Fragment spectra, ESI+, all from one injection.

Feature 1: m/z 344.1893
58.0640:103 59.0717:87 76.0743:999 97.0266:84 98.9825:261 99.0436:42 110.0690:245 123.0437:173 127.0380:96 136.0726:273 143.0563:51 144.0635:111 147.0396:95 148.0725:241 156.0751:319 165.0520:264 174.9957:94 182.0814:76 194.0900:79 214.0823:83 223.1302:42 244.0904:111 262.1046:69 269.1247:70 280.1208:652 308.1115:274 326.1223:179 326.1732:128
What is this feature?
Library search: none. No formula scored well. Fragments with one fitting formula: 76.0743 C3H10NO+, 58.0640 C3H8N+. It comes off at 315 s.

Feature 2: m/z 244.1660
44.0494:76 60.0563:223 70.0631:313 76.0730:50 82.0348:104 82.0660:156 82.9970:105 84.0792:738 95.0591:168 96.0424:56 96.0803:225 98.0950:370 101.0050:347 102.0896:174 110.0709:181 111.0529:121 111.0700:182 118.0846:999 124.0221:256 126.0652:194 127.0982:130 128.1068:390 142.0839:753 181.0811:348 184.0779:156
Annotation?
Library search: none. No formula scored well. Fragments with one fitting formula: 118.0846 C5H12NO2+, 98.0950 C6H12N+, 84.0792 C5H10N+, 82.0660 C5H8N+, 70.0631 C4H8N+, 44.0494 C2H6N+. It comes off at 315 s.

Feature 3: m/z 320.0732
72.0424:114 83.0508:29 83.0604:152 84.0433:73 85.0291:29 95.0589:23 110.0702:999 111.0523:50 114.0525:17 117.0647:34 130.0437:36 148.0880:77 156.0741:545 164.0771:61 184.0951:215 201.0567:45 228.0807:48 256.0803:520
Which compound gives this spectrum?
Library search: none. No formula scored well. Fragments with one fitting formula: 83.0604 C4H7N2+, 72.0424 C3H6NO+. It comes off at 315 s.

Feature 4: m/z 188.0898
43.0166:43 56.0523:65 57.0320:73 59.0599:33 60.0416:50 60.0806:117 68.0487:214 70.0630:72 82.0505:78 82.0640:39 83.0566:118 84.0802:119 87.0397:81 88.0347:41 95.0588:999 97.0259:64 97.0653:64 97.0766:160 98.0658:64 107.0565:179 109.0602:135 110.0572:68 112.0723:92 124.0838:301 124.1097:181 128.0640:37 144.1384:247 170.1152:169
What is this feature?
The ion is C8H14NO4+. This ion alone may not settle the call. It comes off at 314 s.

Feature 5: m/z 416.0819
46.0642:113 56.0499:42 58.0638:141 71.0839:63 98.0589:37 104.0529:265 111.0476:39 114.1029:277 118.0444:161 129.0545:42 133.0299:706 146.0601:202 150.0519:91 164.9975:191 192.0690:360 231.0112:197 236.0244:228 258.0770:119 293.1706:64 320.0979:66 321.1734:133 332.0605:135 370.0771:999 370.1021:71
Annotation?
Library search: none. No formula scored well. Precursor loses CH2O2 to 370.0771. Fragments with one fitting formula: 71.0839 C5H11+, 58.0638 C3H8N+, 46.0642 C2H8N+. It comes off at 313 s.

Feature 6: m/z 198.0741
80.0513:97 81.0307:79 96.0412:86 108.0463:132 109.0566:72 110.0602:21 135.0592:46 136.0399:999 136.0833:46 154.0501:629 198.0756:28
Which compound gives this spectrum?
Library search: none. Tentative formulas, best first: C9H12NO4+ 0.63. Under C9H12NO4+: peaks explained: 154.0501 C7H8NO3+, 136.0399 C7H6NO2+. It comes off at 317 s.

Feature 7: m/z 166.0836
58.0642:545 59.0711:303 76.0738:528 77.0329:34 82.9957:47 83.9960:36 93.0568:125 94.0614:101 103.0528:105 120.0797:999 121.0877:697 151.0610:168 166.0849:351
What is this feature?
Ion C9H12NO2+, likely [M+H]+ of C9H11NO2; structure open. It comes off at 314 s.
Peak assignments: 58.0642: C3H8N+; 103.0528: C8H7+ (loss of CH5NO2); 120.0797: C8H10N+ (loss of CH2O2); 166.0849: C9H12NO2+ (precursor)

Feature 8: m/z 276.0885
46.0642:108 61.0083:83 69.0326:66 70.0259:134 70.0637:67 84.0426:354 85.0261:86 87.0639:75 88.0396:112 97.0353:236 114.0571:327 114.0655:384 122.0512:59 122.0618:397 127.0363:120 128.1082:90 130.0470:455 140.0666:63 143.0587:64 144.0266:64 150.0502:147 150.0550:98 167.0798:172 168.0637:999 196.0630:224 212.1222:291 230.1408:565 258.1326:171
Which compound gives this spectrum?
The ion is C10H15N2O7+. The selected precursor is its M+1 isotope peak. It comes off at 313 s.

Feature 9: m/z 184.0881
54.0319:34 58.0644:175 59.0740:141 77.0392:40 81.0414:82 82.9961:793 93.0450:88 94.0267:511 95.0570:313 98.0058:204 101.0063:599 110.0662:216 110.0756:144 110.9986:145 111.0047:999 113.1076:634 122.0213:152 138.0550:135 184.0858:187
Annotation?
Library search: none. No formula scored well. Fragments with one fitting formula: 58.0644 C3H8N+. It comes off at 316 s.

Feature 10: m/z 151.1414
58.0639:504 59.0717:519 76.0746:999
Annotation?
The ion is C6H19N2O2+. Class: Organonitrogen compounds. It comes off at 313 s.
Peak assignments: 58.0639: C3H8N+ (loss of C3H11NO2); 76.0746: C3H10NO+ (loss of C3H9NO)

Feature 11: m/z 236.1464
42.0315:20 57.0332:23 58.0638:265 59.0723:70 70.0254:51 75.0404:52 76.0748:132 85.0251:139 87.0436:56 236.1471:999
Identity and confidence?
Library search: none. No formula scored well. Fragments with one fitting formula: 87.0436 C4H7O2+, 76.0748 C3H10NO+, 58.0638 C3H8N+, 57.0332 C3H5O+. It comes off at 314 s.

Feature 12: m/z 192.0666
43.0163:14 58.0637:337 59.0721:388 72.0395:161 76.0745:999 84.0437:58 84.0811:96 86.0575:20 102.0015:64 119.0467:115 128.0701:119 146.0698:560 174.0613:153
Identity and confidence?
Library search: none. No formula scored well. Fragments with one fitting formula: 76.0745 C3H10NO+, 58.0637 C3H8N+. It comes off at 313 s.

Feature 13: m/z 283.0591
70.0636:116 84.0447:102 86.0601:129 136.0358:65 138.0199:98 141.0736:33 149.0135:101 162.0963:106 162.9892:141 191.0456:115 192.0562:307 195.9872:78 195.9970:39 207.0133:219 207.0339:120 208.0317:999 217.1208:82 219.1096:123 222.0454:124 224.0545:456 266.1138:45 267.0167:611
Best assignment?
Ion formula probably C9H16KN4O2S+. This ion alone may not settle the call. It comes off at 317 s.

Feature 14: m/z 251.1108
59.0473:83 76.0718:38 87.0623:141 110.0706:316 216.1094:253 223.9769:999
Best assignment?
Ion formula probably C11H15N4O3+. This ion alone may not settle the call. Some main peaks are unassigned, so the spectrum may be mixed. It comes off at 315 s.

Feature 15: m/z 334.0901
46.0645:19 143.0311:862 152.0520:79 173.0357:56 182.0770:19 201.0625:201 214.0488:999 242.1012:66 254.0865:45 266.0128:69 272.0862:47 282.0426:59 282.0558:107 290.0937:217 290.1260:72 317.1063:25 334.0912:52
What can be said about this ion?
Ion C11H21NNaO7S+, likely [M+Na]+ of C11H21NO7S; structure open. Class: Carboxylic acids and derivatives. It comes off at 313 s.
Peak assignments: 143.0311: C4H8NaO4+; 152.0520: C8H10NS+; 214.0488: C7H13NNaO3S+; 334.0912: C11H21NNaO7S+ (precursor)
Structure candidates for C11H21NO7S [M+Na]+, most likely first: CSCCC(NC(C=O)C(O)C(O)C(O)CO)C(=O)O (in silico): 0.12; other: 0.88

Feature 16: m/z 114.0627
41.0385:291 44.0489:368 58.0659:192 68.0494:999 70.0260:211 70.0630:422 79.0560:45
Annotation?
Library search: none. No formula scored well. Fragments with one fitting formula: 70.0630 C4H8N+, 44.0489 C2H6N+. It comes off at 313 s.

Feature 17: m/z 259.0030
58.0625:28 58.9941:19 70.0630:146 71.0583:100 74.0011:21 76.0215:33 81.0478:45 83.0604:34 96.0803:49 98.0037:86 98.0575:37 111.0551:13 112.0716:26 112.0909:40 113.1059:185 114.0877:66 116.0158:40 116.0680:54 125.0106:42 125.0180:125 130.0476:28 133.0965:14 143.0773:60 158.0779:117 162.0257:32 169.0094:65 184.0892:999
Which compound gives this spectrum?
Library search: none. No formula scored well. It comes off at 316 s.

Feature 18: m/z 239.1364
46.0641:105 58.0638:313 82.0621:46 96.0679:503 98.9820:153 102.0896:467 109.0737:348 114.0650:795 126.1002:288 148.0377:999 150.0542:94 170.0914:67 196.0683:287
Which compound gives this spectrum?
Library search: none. Tentative formulas, best first: C12H19N2O3+ 0.24. Fragments with one fitting formula: 58.0638 C3H8N+, 46.0641 C2H8N+. It comes off at 313 s.

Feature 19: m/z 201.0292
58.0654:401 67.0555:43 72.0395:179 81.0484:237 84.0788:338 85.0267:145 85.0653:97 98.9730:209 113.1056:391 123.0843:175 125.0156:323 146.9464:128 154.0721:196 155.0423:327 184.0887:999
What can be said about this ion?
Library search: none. No formula scored well. It comes off at 316 s.

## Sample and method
Preparation in this study: UPLC-QTOF-MS of vinegar, positive mode.
Study design: Metabolites in vinegar were profiled by UPLC-QTOF-MS.
This injection: run type: pooled QC; method: positive mode UPLC-QTOF
Title: Analysis of metabolites in vinegar using UPLC-Qtof-MS
Accession: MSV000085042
